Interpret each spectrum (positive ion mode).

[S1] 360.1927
70.0660:100[C4H8N+] 213.1242:66[C10H17N2O3+] 217.1343:48[C13H17N2O+] 116.0712:47[C5H10NO2+] 86.0972:39[C5H12N+] 263.1400:31[C14H19N2O3+] 120.0814:28[C8H10N+] 245.1307:19[C14H17N2O2+] 217.0999:13 84.0816:9[C5H10N+] 245.0937:9[C13H13N2O3+] 70.0297:9[C3H4NO+] 189.1036:9[C11H13N2O+] 87.1005:9 117.0747:9 143.1184:6[C7H15N2O+] 187.1091:5[C8H15N2O3+] 126.0556:5[C6H8NO2+] 247.1297:5 98.0608:5[C5H8NO+] 174.1131:4[C8H16NO3+] 156.0804:4 201.1248:4[C9H17N2O3+] 110.0719:4[C5H8N3+] 200.1409:4[C9H18N3O2+] 144.0814:4 130.0868:4 244.1374:4
-> [M+H]+ of C19H25N3O4; a weak lead is Phe-Pro-Pro, NC(Cc1ccccc1)C(=O)N1CCCC1C(=O)N1CCCC1C(=O)O or something close to it. Likely class: Polypeptides. RT 10.4 min.
Ranked candidates for C19H25N3O4 [M+H]+: Phe-Pro-Pro, NC(Cc1ccccc1)C(=O)N1CCCC1C(=O)N1CCCC1C(=O)O (30%) | Pro-Phe-Pro, O=C(NC(Cc1ccccc1)C(=O)N1CCCC1C(=O)O)C1CCCN1 (8%) | not listed (62%)

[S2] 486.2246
345.1456:100[C18H21N2O5+] 332.1139:44[C17H18NO6+] 138.0918:29[C8H12NO+] 349.1405:29[C17H21N2O6+] 314.1034:21[C17H16NO5+] 70.0660:13[C4H8N+] 168.0661:12[C8H10NO3+] 72.0817:10[C4H10N+] 86.0972:9[C5H12N+] 84.0816:8[C5H10N+] 124.0763:7[C7H10NO+] 296.0924:7[C17H14NO4+] 116.0712:6[C5H10NO2+] 182.0820:6[C9H12NO3+] 110.0719:4[C5H8N3+] 347.1249:4[C17H19N2O6+] 254.0819:4[C15H12NO3+] 156.0773:4 130.0868:3 272.0922:3 114.0667:3 272.1248:3 331.1304:3 346.1327:3 442.2714:2 203.1037:2 136.0760:2 181.0501:2
-> Tentative composition C25H32N3O7+. RT 10.5 min.

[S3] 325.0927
114.0919:100 265.0716:49[C13H13O6+] 221.0452:26[C11H9O5+] 193.0503:25[C10H9O4+] 201.0554:16[C12H9O3+] 307.1657:11 243.0660:9[C14H11O4+] 165.0552:8[C9H9O3+] 84.0816:8 229.0504:8[C13H9O4+] 175.0874:7 123.0446:7[C7H7O2+] 175.0396:6[C10H7O3+] 205.0503:6[C11H9O4+] 271.0608:5[C15H11O5+] 235.0608:4[C12H11O5+] 215.0707:4[C13H11O3+] 72.0817:4 239.0558:4 70.0661:4 97.0292:4 115.0395:3 195.0659:3 261.0760:3 85.0292:3 116.0712:3 177.0550:3 179.0343:3
-> Tentative composition C15H17O8+. RT 10.5 min.

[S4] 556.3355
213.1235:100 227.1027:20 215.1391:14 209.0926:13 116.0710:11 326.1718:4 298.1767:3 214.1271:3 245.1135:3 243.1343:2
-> Small ions: 116.0710 C5H10NO2+. RT 10.5 min.

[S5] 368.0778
86.0972:100[C5H12N+] 132.1024:70[C6H14NO2+] 208.9879:42[C5H9N2OS3+] 180.9929:23 236.9827:16[C6H9N2O2S3+] 84.0816:13[C5H10N+] 163.9662:12 70.0660:10[C4H8N+] 110.0719:7[C5H8N3+] 105.9786:7[C2H4NS2+] 116.0712:7[C5H10NO2+] 219.9562:5[C6H6NO2S3+] 182.1182:5[C10H16NO2+] 130.0867:4[C6H12NO2+] 120.0812:4[C8H10N+] 72.0817:4[C4H10N+] 308.1609:4 262.1562:3 137.9505:3 350.2351:3 332.2234:3 182.0817:3 156.0772:3 323.0560:3 128.0713:2 191.9607:2 136.0762:2
-> Tentative composition C12H22N3O4S3+. RT 10.5 min.

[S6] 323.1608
114.0920:100[C6H12NO+] 84.0817:31[C5H10N+] 265.0718:30 193.0505:18[C10H9O4+] 70.0661:18[C4H8N+] 208.0297:16 221.0452:12[C11H9O5+] 86.0972:10[C5H12N+] 116.0713:10[C5H10NO2+] 165.0552:10[C9H9O3+] 201.0555:9 130.0869:9[C6H12NO2+] 175.0873:9[C10H11N2O+] 72.0817:9[C4H10N+] 110.0720:8 195.0658:7[C10H11O4+] 123.0447:7[C7H7O2+] 148.1128:7[C10H14N+] 307.1684:6 136.0764:6[C8H10NO+] 177.0551:5[C10H9O3+] 85.0293:5[C4H5O2+] 279.1728:4[C15H23N2O3+] 261.1618:4[C15H21N2O2+] 243.0661:4 229.0506:4 156.0773:4 72.0453:4
-> Tentative composition C16H23N2O5+. RT 10.5 min.

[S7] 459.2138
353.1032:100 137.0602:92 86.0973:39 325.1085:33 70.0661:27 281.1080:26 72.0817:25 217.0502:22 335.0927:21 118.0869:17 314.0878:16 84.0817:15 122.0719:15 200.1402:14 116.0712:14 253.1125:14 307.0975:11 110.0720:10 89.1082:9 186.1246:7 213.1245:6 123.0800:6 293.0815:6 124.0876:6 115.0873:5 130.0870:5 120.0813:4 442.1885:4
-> Small ions: 130.0870 C6H12NO2+, 124.0876 C6H10N3+, 122.0719 C6H8N3+, 118.0869 C5H12NO2+, 116.0712 C5H10NO2+, 115.0873 C5H11N2O+, 110.0720 C5H8N3+, 89.1082 C4H13N2+, 86.0973 C5H12N+, 84.0817 C5H10N+, 72.0817 C4H10N+, 70.0661 C4H8N+. RT 10.5 min.

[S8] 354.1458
150.0555:100[C8H8NO2+] 152.0711:76[C8H10NO2+] 225.0876:68[C10H13N2O4+] 281.1295:66[C17H17N2O2+] 130.0657:47[C9H8N+] 275.1190:42[C18H15N2O+] 293.1292:32[C18H17N2O2+] 292.1455:28[C18H18N3O+] 163.0872:26[C9H11N2O+] 267.1139:24[C16H15N2O2+] 207.0772:21[C10H11N2O3+] 159.0922:18[C10H11N2+] 249.1031:17[C16H13N2O+] 70.0661:17[C4H8N+] 318.2436:17 310.1559:16[C18H20N3O2+] 181.0979:16[C9H13N2O2+] 188.0713:13[C11H10NO2+] 84.0816:13[C5H10N+] 336.2542:13 263.1189:11[C17H15N2O+] 300.2332:11 146.0606:9[C9H8NO+] 280.1217:7 86.0972:7[C5H12N+] 354.1483:7[precursor] 116.0711:7[C5H10NO2+] 130.0865:6[C6H12NO2+]
-> Ion C19H20N3O4+, likely [M+H]+ of C19H19N3O4; structure open. RT 10.5 min.
Ranked candidates for C19H19N3O4 [M+H]+: Cc1ncc(CO)c(C2NC(C(=O)O)Cc3c2[nH]c2ccccc32)c1O (46%) | Cc1ncc(CO)c(C=NC(Cc2c[nH]c3ccccc23)C(=O)O)c1O (9%) | O=C(O)C1=CC(=CC=NC(Cc2c[nH]c3ccccc23)C(=O)O)CCN1 (3%) | not listed (42%)

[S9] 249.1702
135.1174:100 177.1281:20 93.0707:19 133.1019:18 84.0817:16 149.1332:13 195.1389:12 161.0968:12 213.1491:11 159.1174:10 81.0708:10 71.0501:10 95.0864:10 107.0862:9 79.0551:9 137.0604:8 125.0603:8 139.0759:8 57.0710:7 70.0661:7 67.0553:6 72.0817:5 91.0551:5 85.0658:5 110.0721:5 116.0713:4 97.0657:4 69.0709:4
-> Precursor loses 2 H2O to 213.1491, 3 H2O to 195.1389. Small ions: 84.0817 C5H10N+, 72.0817 C4H10N+, 71.0501 C4H7O+, 70.0661 C4H8N+, 67.0553 C5H7+, 57.0710 C4H9+. RT 10.5 min.

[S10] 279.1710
233.0677:100 149.0239:91[C8H5O3+] 86.0973:70[C5H12N+] 120.0814:46[C8H10N+] 208.0362:24 164.0461:19 261.0632:16 57.0710:13[C4H9+] 180.0412:12 84.0817:12[C5H10N+] 221.0646:10 167.0821:8[C8H11N2O2+] 70.0661:7[C4H8N+] 166.0863:7[C9H12NO2+] 205.0727:5 234.0715:5 116.0713:4[C5H10NO2+] 261.1241:4 122.0971:4 110.0721:4 130.0868:3 220.0611:3 215.0853:3 72.0818:3 234.1617:3 69.0709:2 132.1026:2
-> Composition C15H23N2O3+; not identified further. Likely class: Carboxylic acids and derivatives. RT 10.5 min.
Ranked candidates for C15H22N2O3 [M+H]+: H-Leu-Phe-OH, CC(C)CC(N)C(=O)NC(Cc1ccccc1)C(=O)O (10%) | H-Ile-Phe, CCC(C)C(N)C(=O)NC(Cc1ccccc1)C(=O)O (3%) | not listed (87%)

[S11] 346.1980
187.1085:100[C8H15N2O3+] 72.0817:43[C4H10N+] 132.0119:31 86.0973:28[C5H12N+] 84.0817:21[C5H10N+] 70.0661:18[C4H8N+] 152.0573:18 114.0015:17 116.0712:15[C5H10NO2+] 273.0328:12 132.1026:10[C6H14NO2+] 141.1027:8[C7H13N2O+] 168.0345:7 130.0869:7[C6H12NO2+] 144.1025:7[C7H14NO2+] 110.0721:6[C5H8N3+] 170.0819:6[C8H12NO3+] 328.0513:6 215.1040:6[C9H15N2O4+] 89.0605:6[C4H9O2+] 318.0668:6 244.0769:5 167.0710:5[C9H11O3+] 128.0713:5[C6H10NO2+] 120.0813:5[C8H10N+] 201.1244:5[C9H17N2O3+] 328.1665:4 74.0610:4
-> Tentative composition C15H28N3O6+. RT 10.6 min.
Ranked candidates for C15H27N3O6 [M+H]+: Val-Asp-Ile, CCC(C)C(NC(=O)C(CC(=O)O)NC(=O)C(N)C(C)C)C(=O)O (10%) | Asp-Val-Ile, CCC(C)C(NC(=O)C(NC(=O)C(N)CC(=O)O)C(C)C)C(=O)O (9%) | Val-Asp-Leu, CC(C)CC(NC(=O)C(CC(=O)O)NC(=O)C(N)C(C)C)C(=O)O (5%) | Asp-Val-Leu, CC(C)CC(NC(=O)C(NC(=O)C(N)CC(=O)O)C(C)C)C(=O)O (5%) | not listed (71%)

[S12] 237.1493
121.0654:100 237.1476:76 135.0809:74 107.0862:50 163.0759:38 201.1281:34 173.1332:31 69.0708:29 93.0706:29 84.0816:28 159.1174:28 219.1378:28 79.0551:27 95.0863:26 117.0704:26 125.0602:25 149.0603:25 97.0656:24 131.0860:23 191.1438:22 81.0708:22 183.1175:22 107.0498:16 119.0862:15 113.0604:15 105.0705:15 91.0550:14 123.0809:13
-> Precursor loses 2 H2O to 201.1281, CH2O2 to 191.1438, 3 H2O to 183.1175, CH2O2 + H2O to 173.1332. Small ions: 173.1332 C13H17+, 159.1174 C12H15+, 131.0860 C10H11+, 125.0602 C7H9O2+, 121.0654 C8H9O+, 119.0862 C9H11+, 117.0704 C9H9+, 113.0604 C6H9O2+, 107.0862 C8H11+, 107.0498 C7H7O+, 105.0705 C8H9+, 97.0656 C6H9O+, 95.0863 C7H11+, 93.0706 C7H9+, 91.0550 C7H7+, 84.0816 C5H10N+, 81.0708 C6H9+, 79.0551 C6H7+, 69.0708 C5H9+. RT 10.6 min.

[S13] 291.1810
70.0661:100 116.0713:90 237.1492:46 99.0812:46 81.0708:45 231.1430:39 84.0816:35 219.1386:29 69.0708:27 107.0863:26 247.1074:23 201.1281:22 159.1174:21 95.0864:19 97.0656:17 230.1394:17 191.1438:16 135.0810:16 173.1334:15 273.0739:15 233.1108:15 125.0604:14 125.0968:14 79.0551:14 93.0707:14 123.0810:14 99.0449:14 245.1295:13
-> Precursor loses 3 H2O to 237.1492. Small ions: 125.0968 C8H13O+, 116.0713 C5H10NO2+, 99.0812 C6H11O+, 99.0449 C5H7O2+, 97.0656 C6H9O+, 95.0864 C7H11+, 84.0816 C5H10N+, 81.0708 C6H9+, 79.0551 C6H7+, 70.0661 C4H8N+, 69.0708 C5H9+. RT 10.6 min.

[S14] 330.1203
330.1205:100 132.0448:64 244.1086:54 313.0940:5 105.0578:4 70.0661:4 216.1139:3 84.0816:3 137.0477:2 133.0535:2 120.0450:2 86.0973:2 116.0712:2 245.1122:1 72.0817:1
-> Small ions: 70.0661 C4H8N+. RT 10.6 min.

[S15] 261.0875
261.0877:100[precursor] 172.0398:49[C10H6NO2+] 201.0666:44[C11H9N2O2+] 243.0771:41[C13H11N2O3+] 190.0506:24[C10H8NO3+] 84.0816:7 244.0797:7 189.0663:7[C10H9N2O2+] 171.0558:7[C10H7N2O+] 144.0448:5[C9H6NO+] 207.1025:5 110.0719:5 161.0965:5[C11H13O+] 120.0813:4[C8H10N+] 189.0917:4[C12H13O2+] 86.0972:4 70.0660:4[C4H8N+] 179.1075:3 243.1118:3 147.0810:2[C10H11O+] 165.0913:2[C10H13O2+] 202.0694:2 119.0862:2[C9H11+] 116.0711:2 85.0291:2[C4H5O2+] 72.0818:2 116.0500:2 225.1133:2
-> [M+H]+ of C13H12N2O4; a weak lead is 3-[(2-oxo-1H-quinoline-4-carbonyl)amino]propanoic acid, O=C(O)CCNC(=O)c1cc(=O)[nH]c2ccccc12 or something close to it. Likely class: Quinolines and derivatives. RT 10.6 min.
Ranked candidates for C13H12N2O4 [M+H]+: 3-[(2-oxo-1H-quinoline-4-carbonyl)amino]propanoic acid, O=C(O)CCNC(=O)c1cc(=O)[nH]c2ccccc12 (42%) | not listed (58%)

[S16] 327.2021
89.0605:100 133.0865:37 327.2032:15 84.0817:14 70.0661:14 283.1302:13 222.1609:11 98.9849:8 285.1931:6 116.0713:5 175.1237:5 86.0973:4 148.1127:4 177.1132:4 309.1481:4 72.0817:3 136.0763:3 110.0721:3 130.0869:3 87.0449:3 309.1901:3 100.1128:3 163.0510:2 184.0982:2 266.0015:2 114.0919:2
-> Small ions: 133.0865 C6H13O3+, 116.0713 C5H10NO2+, 89.0605 C4H9O2+, 84.0817 C5H10N+, 70.0661 C4H8N+. RT 10.6 min.

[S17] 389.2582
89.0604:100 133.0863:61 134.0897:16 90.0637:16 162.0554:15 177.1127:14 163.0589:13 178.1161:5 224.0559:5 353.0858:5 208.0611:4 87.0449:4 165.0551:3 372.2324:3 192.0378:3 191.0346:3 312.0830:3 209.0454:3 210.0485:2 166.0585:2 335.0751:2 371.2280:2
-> [M+NH4]+ of C16H34O9; best candidate, uncertain: Octaethylene glycol, OCCOCCOCCOCCOCCOCCOCCOCCO. Likely class: Organooxygen compounds. What was isolated is the M+1 isotope of that ion. RT 10.6 min.

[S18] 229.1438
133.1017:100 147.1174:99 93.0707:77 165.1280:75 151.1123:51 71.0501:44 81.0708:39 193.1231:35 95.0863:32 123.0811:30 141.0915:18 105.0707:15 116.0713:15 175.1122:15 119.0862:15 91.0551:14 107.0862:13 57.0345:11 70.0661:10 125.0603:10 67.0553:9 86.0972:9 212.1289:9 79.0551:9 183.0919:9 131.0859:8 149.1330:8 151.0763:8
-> Precursor loses 2 H2O to 193.1231, 3 H2O to 175.1122, CH2O2 + H2O to 165.1280. Small ions: 149.1330 C11H17+, 125.0603 C7H9O2+, 123.0811 C8H11O+, 107.0862 C8H11+, 95.0863 C7H11+, 93.0707 C7H9+, 86.0972 C5H12N+, 81.0708 C6H9+, 79.0551 C6H7+, 71.0501 C4H7O+, 70.0661 C4H8N+, 67.0553 C5H7+, 57.0345 C3H5O+. RT 10.6 min.

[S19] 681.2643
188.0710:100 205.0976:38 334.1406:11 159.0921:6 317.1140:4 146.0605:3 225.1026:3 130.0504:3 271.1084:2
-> Tentative formulas, best first: C39H41N2O7S+ 0.16. Small ions: 159.0921 C10H11N2+. RT 10.6 min.

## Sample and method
Sample origin: Mus musculus
Mass spectrometer: Q-Exactive
Preparation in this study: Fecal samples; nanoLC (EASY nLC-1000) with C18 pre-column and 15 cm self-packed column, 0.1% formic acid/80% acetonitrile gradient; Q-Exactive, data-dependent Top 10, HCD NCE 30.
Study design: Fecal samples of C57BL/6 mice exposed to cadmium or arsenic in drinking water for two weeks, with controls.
This injection: method: nanoLC Q-Exactive positive DDA; time: 2 weeks exposure; medium: drinking water; strain: C57BL/6; material: feces
Title: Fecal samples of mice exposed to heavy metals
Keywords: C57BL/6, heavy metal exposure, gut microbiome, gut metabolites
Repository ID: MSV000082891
